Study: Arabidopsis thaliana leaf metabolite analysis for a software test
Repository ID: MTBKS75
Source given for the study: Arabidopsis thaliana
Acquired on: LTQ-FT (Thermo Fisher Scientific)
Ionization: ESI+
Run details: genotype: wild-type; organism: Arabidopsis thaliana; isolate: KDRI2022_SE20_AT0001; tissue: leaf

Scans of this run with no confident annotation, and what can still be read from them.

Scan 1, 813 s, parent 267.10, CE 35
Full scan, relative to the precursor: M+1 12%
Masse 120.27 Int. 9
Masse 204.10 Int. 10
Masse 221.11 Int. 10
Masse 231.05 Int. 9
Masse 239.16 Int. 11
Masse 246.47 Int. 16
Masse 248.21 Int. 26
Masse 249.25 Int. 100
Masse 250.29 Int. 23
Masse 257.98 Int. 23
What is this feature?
Ion formula probably C12H15N2O5+. This spectrum alone may not be enough to confirm it.

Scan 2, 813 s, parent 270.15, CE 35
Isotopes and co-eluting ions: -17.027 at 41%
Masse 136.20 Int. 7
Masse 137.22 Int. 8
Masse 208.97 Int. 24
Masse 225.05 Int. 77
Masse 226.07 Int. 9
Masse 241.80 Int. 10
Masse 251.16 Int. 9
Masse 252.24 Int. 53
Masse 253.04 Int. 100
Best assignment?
Ion formula probably C10H24NO7+. This spectrum alone may not be enough to confirm it.

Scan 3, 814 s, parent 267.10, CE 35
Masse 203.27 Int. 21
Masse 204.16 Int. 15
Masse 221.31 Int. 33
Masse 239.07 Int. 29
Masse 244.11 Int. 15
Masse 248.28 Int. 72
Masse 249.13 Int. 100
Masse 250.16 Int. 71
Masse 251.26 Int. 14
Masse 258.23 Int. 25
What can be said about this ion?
Ion formula probably C12H15N2O5+. This spectrum alone may not be enough to confirm it.
